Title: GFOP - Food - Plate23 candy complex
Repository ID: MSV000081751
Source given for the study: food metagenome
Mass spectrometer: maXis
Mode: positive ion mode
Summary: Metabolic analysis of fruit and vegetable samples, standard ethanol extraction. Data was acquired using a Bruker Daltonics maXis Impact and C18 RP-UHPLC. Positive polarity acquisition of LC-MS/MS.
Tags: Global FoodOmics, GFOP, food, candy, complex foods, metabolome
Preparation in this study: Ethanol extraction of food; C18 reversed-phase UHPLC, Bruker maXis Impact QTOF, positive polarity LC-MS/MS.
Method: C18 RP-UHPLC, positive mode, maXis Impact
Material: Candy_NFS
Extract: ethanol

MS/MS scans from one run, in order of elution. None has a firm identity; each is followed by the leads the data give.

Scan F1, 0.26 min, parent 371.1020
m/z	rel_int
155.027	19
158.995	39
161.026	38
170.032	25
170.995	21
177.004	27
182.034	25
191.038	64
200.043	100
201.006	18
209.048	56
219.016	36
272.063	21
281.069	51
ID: Precursor loses C6H10O5 to 209.048, C6H12O6 to 191.038.

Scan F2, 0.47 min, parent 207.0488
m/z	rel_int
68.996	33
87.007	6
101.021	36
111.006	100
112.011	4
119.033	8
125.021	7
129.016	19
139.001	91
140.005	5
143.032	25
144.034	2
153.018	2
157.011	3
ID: Precursor loses CH2O2 + H2O to 143.032. By mass alone: 87.007 C3H3O3+.

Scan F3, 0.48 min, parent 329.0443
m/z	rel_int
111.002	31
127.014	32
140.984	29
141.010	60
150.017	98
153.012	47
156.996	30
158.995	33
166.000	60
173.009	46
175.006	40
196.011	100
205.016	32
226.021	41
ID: Precursor loses C6H8O6 to 153.012.

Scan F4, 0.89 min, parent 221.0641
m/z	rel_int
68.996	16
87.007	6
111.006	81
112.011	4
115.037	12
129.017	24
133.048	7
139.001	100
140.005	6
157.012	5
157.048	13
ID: Ion formula C8H13O7+; adduct and structure open. This ion alone may not settle the call. Much of the strong signal is not assigned to this ion.

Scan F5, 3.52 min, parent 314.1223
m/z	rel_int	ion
85.027	6
120.043	100
121.046	7
132.041	27
133.046	6
134.059	33	C8H8NO+ (loss of C6H12O6)
149.057	8
152.067	8
162.052	17
170.060	5	C11H8NO+ (loss of C3H12O6)
174.054	7
198.055	26	C12H8NO2+ (loss of C2H12O5)
200.070	11	C12H10NO2+ (loss of C2H10O5)
228.062	14	C10H12O6+•
ID: Likely formula C14H19NO7 ([M+H]+, ion C14H20NO7+). Likely class: Benzene and substituted derivatives. Confidence 0.99.
Chance of each structure for C14H19NO7 [M+H]+: COC(=O)c1ccccc1NC1OC(CO)C(O)C(O)C1O (in silico): 13%; Anthranoside B, COC1(CNc2ccccc2C(=O)O)OC(CO)C(O)C1O: 7%; something else: 80%

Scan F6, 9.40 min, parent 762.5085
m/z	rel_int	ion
184.074	31	C12H10NO+
195.001	5	C3H9NaO6P+
337.273	11	C21H37O3+
359.254	6	C21H36NaO3+
426.238	11
439.221	8
457.232	100
458.237	21
459.245	6	C21H41NaO7P+
759.660	4
760.483	17
760.612	5
760.653	4
762.513	18
ID: Likely formula C41H74NO8P ([M+Na]+, ion C41H74NNaO8P+). Likely class: Glycerophospholipids. This scan alone may not settle the call. Confidence 0.85.
Chance of each structure for C41H74NO8P [M+Na]+: LNAPE 18:2/N-18:2, CCCCCC=CCC=CCCCCCCCC(=O)NCCOP(=O)(O)OCC(O)COC(=O)CCCCCCCC=CCC=CCCCCC: 30%; something else: 70%
